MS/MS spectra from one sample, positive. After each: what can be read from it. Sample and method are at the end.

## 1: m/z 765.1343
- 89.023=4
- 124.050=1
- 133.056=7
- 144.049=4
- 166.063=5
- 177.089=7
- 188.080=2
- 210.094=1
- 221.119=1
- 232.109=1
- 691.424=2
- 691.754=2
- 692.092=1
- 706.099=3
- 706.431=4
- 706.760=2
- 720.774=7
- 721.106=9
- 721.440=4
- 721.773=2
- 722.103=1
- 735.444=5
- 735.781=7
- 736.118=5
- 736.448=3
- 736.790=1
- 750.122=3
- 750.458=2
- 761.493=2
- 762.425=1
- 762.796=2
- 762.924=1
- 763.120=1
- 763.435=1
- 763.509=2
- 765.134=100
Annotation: By mass alone: 124.050 C5H6N3O+, 89.023 C3H5O3+. Retention 320 s.

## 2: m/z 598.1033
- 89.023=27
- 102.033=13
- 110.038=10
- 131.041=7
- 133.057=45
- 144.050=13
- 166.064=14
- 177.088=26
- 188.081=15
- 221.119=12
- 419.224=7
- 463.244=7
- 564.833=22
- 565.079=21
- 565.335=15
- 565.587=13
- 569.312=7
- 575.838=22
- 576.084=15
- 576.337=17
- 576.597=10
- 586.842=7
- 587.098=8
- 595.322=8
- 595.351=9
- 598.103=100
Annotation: By mass alone: 102.033 C7H4N+, 89.023 C3H5O3+. Retention 310 s.

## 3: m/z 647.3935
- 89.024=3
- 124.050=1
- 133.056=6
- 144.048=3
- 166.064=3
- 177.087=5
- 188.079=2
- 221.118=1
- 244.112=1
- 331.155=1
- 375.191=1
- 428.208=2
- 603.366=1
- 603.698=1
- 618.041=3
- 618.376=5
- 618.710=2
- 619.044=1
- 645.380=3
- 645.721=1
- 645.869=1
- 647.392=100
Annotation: By mass alone: 124.050 C5H6N3O+, 89.024 C3H5O3+. Retention 323 s.

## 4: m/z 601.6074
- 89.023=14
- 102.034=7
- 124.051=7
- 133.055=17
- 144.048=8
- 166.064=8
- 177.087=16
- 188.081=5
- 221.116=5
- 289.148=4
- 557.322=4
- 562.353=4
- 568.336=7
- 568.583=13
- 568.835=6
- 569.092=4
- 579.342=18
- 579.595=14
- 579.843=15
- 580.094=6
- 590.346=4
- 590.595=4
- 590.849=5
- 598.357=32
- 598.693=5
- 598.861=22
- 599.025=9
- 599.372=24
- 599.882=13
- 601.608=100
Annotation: By mass alone: 124.051 C5H6N3O+, 102.034 C7H4N+, 89.023 C3H5O3+. Retention 319 s.

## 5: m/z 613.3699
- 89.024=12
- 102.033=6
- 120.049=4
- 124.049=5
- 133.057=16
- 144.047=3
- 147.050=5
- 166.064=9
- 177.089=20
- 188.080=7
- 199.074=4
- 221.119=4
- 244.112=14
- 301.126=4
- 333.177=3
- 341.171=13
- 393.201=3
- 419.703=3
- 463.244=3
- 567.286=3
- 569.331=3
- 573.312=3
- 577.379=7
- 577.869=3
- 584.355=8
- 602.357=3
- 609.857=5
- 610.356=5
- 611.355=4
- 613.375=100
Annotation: By mass alone: 102.033 C7H4N+, 89.024 C3H5O3+. Retention 317 s.

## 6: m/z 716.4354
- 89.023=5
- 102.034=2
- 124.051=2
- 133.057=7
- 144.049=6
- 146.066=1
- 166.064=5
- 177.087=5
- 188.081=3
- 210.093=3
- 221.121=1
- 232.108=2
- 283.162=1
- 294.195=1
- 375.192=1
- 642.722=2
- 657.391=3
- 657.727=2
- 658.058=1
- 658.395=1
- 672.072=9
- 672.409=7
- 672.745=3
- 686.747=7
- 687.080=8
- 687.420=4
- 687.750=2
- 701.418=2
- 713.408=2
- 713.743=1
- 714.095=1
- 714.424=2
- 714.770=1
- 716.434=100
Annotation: By mass alone: 102.034 C7H4N+, 89.023 C3H5O3+. Retention 312 s.

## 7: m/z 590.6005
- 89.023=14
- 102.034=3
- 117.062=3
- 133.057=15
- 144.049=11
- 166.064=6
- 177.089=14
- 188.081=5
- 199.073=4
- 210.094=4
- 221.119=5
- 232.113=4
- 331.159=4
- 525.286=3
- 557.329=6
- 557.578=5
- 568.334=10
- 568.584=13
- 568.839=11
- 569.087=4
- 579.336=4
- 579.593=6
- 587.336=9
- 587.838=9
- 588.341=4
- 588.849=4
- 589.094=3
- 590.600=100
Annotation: By mass alone: 102.034 C7H4N+, 89.023 C3H5O3+. Retention 319 s.

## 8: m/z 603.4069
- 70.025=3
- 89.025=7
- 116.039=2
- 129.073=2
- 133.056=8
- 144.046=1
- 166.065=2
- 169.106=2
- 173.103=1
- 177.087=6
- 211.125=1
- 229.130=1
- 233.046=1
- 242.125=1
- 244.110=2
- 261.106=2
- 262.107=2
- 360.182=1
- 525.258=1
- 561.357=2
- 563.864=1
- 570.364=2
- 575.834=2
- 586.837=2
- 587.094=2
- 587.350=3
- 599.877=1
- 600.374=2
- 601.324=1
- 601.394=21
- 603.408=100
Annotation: Precursor loses C3H6 to 561.357. By mass alone: 173.103 C6H13N4O2+. Retention 310 s.

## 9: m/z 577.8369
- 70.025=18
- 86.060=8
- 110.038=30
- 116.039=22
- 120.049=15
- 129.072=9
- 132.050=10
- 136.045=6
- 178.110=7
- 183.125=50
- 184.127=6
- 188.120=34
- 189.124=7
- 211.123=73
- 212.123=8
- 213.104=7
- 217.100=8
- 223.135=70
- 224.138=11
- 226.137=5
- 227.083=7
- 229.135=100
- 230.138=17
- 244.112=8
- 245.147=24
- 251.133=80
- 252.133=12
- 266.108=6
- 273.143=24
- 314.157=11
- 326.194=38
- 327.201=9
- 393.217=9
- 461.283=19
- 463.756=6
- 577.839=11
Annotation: By mass alone: 86.060 C4H8NO+. Retention 238 s.

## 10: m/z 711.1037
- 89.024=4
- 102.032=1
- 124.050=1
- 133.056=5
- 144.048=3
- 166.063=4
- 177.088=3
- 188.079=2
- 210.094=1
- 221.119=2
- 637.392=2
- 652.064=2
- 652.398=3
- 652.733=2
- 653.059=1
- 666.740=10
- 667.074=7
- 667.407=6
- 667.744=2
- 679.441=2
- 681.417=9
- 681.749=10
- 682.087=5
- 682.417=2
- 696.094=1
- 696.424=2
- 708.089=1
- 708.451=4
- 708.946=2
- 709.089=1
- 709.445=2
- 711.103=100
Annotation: By mass alone: 124.050 C5H6N3O+, 89.024 C3H5O3+. Retention 333 s.

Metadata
Organism or sample type: Paenibacillus
Mass spectrometer: impact HD
Time: 48 h
Medium: BHI
Material: bacterial culture extract
Title: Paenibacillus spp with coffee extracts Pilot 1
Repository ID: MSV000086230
